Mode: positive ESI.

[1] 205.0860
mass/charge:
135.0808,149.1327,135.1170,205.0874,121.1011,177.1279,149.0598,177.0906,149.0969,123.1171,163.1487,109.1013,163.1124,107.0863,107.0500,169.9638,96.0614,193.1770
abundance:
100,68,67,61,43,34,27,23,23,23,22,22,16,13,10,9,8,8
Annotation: Low-mass fragments fit 149.0969 C10H13O+, 135.0808 C9H11O+, 107.0863 C8H11+, 107.0500 C7H7O+. Retention time: 17.8 min.

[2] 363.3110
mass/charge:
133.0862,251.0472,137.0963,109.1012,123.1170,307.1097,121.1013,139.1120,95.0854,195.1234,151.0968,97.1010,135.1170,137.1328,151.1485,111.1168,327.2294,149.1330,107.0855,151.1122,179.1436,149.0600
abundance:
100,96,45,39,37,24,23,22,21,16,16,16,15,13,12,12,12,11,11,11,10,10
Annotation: Low-mass fragments fit 151.1485 C11H19+, 151.1122 C10H15O+, 149.1330 C11H17+, 137.1328 C10H17+, 137.0963 C9H13O+, 135.1170 C10H15+, 133.0862 C6H13O3+, 123.1170 C9H15+, 121.1013 C9H13+, 111.1168 C8H15+, 109.1012 C8H13+, 107.0855 C8H11+, 97.1010 C7H13+, 95.0854 C7H11+. Retention time: 18.1 min.

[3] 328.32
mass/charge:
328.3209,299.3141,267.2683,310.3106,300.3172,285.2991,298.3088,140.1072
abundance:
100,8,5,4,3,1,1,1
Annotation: No confident match or formula. Retention time: 18.2 min.

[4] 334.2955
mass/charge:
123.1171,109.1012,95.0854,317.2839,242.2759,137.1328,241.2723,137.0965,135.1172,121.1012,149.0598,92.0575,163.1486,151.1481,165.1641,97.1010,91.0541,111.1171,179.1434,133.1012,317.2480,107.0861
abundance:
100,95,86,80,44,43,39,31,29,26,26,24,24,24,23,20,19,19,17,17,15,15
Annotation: Low-mass fragments fit 133.1012 C10H13+, 123.1171 C9H15+, 121.1012 C9H13+, 111.1171 C8H15+, 109.1012 C8H13+, 107.0861 C8H11+, 97.1010 C7H13+, 95.0854 C7H11+, 91.0541 C7H7+. Retention time: 18.5 min.

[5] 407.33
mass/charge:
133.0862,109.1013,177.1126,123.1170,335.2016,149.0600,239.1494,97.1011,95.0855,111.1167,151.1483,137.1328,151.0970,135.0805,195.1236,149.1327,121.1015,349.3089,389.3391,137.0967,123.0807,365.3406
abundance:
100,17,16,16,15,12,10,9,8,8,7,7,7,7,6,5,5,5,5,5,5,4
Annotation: Low-mass fragments fit 151.1483 C11H19+, 149.1327 C11H17+, 137.1328 C10H17+, 133.0862 C6H13O3+, 123.1170 C9H15+, 121.1015 C9H13+, 111.1167 C8H15+, 109.1013 C8H13+, 97.1011 C7H13+, 95.0855 C7H11+. Retention time: 18.5 min.

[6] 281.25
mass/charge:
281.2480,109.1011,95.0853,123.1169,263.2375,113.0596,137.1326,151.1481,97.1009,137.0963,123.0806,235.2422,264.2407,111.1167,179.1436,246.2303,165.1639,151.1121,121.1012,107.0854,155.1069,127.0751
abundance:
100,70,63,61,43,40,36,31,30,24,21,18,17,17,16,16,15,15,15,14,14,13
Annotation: No annotation. Retention time: 18.9 min.

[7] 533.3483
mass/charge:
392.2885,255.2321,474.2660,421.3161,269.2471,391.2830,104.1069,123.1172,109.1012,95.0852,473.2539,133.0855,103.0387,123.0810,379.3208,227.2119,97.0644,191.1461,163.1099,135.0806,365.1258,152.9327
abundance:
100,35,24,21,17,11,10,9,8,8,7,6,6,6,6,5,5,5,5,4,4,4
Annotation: Low-mass fragments fit 123.1172 C9H15+, 123.0810 C8H11O+, 109.1012 C8H13+, 104.1069 C5H14NO+, 103.0387 C4H7O3+, 95.0852 C7H11+. Retention time: 19.0 min.

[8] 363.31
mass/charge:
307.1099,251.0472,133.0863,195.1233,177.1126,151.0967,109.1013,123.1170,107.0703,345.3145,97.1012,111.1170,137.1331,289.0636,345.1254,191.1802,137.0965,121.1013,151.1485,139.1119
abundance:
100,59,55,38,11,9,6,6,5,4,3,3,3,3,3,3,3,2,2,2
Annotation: Low-mass fragments fit 133.0863 C6H13O3+, 123.1170 C9H15+, 109.1013 C8H13+. Retention time: 19.0 min.

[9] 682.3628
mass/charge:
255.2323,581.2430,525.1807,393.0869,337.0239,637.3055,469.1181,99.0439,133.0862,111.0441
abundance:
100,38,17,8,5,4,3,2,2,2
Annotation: Unassigned. Retention time: 19.1 min.

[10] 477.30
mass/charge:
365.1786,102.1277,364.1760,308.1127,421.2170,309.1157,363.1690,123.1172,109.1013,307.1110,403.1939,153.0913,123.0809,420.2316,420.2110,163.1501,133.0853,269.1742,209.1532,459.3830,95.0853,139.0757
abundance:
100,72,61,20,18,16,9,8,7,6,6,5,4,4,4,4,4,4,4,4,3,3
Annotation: Low-mass fragments fit 123.1172 C9H15+, 109.1013 C8H13+, 102.1277 C6H16N+. Retention time: 19.4 min.

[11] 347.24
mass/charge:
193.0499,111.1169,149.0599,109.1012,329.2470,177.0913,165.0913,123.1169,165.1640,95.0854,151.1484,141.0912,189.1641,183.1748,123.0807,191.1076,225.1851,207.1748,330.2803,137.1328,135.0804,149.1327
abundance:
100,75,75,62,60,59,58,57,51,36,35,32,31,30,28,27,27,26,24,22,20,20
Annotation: Low-mass fragments fit 165.1640 C12H21+, 151.1484 C11H19+, 149.1327 C11H17+, 137.1328 C10H17+, 123.1169 C9H15+, 123.0807 C8H11O+, 111.1169 C8H15+, 109.1012 C8H13+, 95.0854 C7H11+. Retention time: 19.5 min.

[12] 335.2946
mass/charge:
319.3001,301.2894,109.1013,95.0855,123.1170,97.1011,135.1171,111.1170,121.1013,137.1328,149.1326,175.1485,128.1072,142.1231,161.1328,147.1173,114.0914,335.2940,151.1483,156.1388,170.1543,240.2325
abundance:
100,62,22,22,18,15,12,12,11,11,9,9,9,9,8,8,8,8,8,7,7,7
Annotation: Low-mass fragments fit 161.1328 C12H17+, 151.1483 C11H19+, 149.1326 C11H17+, 147.1173 C11H15+, 137.1328 C10H17+, 135.1171 C10H15+, 123.1170 C9H15+, 121.1013 C9H13+, 111.1170 C8H15+, 109.1013 C8H13+, 97.1011 C7H13+, 95.0855 C7H11+. Retention time: 19.7 min.

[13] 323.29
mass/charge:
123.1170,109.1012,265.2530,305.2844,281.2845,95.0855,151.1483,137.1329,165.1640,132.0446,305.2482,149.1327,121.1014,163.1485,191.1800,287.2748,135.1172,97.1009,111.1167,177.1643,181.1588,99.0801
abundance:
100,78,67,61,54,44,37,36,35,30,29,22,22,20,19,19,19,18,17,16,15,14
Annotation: Low-mass fragments fit 123.1170 C9H15+, 121.1014 C9H13+, 111.1167 C8H15+, 109.1012 C8H13+, 97.1009 C7H13+, 95.0855 C7H11+. Retention time: 19.8 min.

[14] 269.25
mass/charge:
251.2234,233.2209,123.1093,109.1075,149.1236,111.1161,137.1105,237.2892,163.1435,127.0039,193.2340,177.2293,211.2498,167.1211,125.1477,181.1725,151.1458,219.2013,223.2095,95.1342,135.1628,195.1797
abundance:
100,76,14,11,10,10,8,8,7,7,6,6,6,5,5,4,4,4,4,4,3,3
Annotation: Not annotated. Retention time: 19.8 min.

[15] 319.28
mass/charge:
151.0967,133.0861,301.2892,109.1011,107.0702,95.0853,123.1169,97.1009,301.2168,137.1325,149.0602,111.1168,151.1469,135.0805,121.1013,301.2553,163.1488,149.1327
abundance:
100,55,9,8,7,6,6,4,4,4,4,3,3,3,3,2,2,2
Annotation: Low-mass fragments fit 109.1011 C8H13+, 107.0702 C4H11O3+, 95.0853 C7H11+. Retention time: 20.2 min.

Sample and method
Source: Homo sapiens
MS platform: LTQ Orbitrap Velos
Run details: extract: MPLEx chloroform phase (lipids); treatment: mock infection; time: 36 h; method: lipidomics, positive mode, HSS T3 column, LTQ Orbitrap Velos; material: primary human microvascular endothelial cells
Project: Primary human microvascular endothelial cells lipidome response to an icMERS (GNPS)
Tags: omics, lipidomics, MERS-CoV
